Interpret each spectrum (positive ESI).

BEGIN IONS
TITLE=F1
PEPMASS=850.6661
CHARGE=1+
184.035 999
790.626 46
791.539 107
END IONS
Tentative composition C50H93NO7P+. This scan alone may not settle the call. RT = 1388 s

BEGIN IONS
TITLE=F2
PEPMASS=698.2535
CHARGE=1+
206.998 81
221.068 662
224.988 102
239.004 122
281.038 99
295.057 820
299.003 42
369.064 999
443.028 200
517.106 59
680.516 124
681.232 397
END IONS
Likely siloxane background ion. This scan alone may not settle the call. Estimated probability 0.93. RT = 1388 s

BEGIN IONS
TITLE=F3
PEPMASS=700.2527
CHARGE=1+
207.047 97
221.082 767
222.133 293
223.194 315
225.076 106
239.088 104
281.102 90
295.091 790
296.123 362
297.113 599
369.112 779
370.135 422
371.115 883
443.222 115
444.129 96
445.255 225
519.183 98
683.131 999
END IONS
Likely siloxane background ion. This scan alone may not settle the call. Estimated probability 0.93. RT = 1390 s

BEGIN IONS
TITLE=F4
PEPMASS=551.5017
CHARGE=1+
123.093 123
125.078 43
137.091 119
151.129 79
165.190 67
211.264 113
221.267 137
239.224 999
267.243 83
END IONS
Composition C35H67O4+; not identified further. This scan alone may not settle the call. Much of the strong signal is not assigned to this ion. RT = 1394 s

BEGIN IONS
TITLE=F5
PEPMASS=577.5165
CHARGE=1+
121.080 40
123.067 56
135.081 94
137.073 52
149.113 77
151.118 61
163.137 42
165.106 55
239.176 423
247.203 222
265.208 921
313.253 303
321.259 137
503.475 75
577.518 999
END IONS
Tentative composition C37H69O4+. This scan alone may not settle the call. Much of the strong signal is not assigned to this ion. RT = 1396 s

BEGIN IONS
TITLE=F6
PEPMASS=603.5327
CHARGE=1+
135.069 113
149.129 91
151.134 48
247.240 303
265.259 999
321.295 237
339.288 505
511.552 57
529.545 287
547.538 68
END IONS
Composition C39H71O4+; not identified further. Much of the strong signal is not assigned to this ion. RT = 1402 s

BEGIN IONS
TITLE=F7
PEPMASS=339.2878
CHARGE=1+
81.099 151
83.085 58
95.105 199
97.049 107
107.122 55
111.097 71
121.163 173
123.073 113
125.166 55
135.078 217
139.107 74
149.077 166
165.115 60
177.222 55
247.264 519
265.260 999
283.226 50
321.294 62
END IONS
Tentative composition C21H39O3+. This scan alone may not settle the call. Much of the strong signal is not assigned to this ion. RT = 1404 s

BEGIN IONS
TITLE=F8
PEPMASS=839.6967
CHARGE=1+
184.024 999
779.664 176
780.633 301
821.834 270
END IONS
Tentative composition C49H96N2O6P+. This scan alone may not settle the call. RT = 1404 s

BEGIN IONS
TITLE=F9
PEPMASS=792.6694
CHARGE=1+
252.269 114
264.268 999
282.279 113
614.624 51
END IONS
Likely the lipid HexCer 42:2;O2 (C48H91NO8, [M+H-H2O]+). Estimated probability 0.82. RT = 1408 s.
Peaks: m/z 614.624 C42H80NO+; m/z 282.279 C18H36NO+; m/z 264.268 C18H34N+; m/z 252.269 C17H34N+

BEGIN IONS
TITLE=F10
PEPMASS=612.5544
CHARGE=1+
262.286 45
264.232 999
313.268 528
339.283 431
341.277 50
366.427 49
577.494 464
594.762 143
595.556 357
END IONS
Composition C37H74NO5+; not identified further. RT = 1409 s

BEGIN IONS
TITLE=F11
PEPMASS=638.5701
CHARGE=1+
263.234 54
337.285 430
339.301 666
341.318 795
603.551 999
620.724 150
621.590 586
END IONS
Tentative composition C39H76NO5+. Much of the strong signal is not assigned to this ion. RT = 1411 s

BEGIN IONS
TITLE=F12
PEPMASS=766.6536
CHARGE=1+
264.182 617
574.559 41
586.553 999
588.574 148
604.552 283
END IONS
Tentatively the lipid HexCer 40:1;O2 (C46H89NO8, [M+H-H2O]+). Estimated probability 0.56. RT = 1413 s.
Peaks: m/z 604.552 C35H74NO6+; m/z 586.553 C39H72NO2+

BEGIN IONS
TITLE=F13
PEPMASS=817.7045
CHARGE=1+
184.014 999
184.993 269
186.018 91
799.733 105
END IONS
Tentatively the lipid SM 42:1;O2 (C47H95N2O6P, [M+H]+). The selected precursor is its M+2 isotope peak. Estimated probability 0.61. RT = 1417 s

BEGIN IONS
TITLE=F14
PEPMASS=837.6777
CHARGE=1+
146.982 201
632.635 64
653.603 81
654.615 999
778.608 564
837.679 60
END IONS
Likely the lipid SM 42:1;O2 (C47H95N2O6P, [M+Na]+). Estimated probability 0.87. RT = 1417 s.
Peaks: m/z 837.679 C47H95N2NaO6P+ precursor; m/z 778.608 C44H86NNaO6P+ (C3H9N lost); m/z 632.635 C42H82NO2+; m/z 146.982 C2H5NaO4P+

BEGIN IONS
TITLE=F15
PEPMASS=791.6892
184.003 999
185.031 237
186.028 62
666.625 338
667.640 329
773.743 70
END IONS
Tentative composition C45H94N2O6P+. The selected precursor is its M+2 isotope peak. RT = 1421 s

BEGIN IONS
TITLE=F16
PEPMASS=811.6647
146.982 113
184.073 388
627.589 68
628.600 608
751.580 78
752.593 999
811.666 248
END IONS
Likely the lipid SM 40:0;O2 (C45H93N2O6P, [M+Na]+). Estimated probability 0.77. RT = 1422 s.
Peaks: m/z 811.666 C45H93N2NaO6P+ precursor; m/z 752.593 C42H84NNaO6P+ (C3H9N lost); m/z 146.982 C2H5NaO4P+

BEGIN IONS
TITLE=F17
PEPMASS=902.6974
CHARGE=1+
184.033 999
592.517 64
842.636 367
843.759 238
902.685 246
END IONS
Tentative composition C54H97NO7P+. This scan alone may not settle the call. Much of the strong signal is not assigned to this ion. RT = 1424 s

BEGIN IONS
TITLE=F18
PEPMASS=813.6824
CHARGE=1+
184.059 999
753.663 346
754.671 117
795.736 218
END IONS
Tentative composition C47H94N2O6P+. This scan alone may not settle the call. RT = 1425 s

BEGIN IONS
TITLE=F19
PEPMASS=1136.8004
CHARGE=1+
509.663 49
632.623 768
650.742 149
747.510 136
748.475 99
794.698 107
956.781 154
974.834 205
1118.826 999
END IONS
Tentative composition C60H114NO18+. This scan alone may not settle the call. RT = 1426 s

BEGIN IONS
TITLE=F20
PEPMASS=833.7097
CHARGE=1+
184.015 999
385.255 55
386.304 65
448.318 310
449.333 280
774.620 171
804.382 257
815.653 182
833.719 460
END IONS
Ion C47H98N2O7P+, likely [M+H]+ of C47H97N2O7P; structure open. This scan alone may not settle the call. Estimated probability 0.85. RT = 1427 s.
Peaks: m/z 833.719 C47H98N2O7P+ precursor; m/z 448.318 C23H47NO5P+; m/z 386.304 C25H40NO2+; m/z 184.015 C7H7NO3P+

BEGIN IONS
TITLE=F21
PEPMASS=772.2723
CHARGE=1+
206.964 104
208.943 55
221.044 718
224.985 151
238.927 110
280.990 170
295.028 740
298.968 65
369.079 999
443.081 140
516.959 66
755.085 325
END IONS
Likely siloxane background ion. This scan alone may not settle the call. Estimated probability 0.93. RT = 1433 s

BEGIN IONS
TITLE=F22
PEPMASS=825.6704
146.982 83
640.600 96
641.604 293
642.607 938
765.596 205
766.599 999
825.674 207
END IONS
Tentative composition C46H93N2NaO6P+. Class: Sphingolipids. The selected precursor is its M+2 isotope peak. Estimated probability 0.82. RT = 1433 s

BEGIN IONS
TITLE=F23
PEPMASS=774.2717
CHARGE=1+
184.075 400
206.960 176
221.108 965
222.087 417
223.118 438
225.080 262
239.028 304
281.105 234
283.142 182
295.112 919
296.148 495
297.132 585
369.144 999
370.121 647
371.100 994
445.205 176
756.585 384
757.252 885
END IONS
Likely siloxane background ion. This scan alone may not settle the call. Estimated probability 0.93. RT = 1435 s

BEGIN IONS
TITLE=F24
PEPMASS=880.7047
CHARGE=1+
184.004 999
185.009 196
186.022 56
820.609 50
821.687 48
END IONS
Tentative composition C52H97NO7P+. The selected precursor is its M+2 isotope peak. RT = 1439 s

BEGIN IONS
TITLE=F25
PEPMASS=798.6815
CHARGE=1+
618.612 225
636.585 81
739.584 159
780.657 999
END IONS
Tentative composition C47H92NO8+. Much of the strong signal is not assigned to this ion. RT = 1440 s

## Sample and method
Sample origin: Homo sapiens
Acquired on: LTQ Velos ETD
Method: LC-MS/MS lipidomics positive mode
Material: blood plasma
Clinical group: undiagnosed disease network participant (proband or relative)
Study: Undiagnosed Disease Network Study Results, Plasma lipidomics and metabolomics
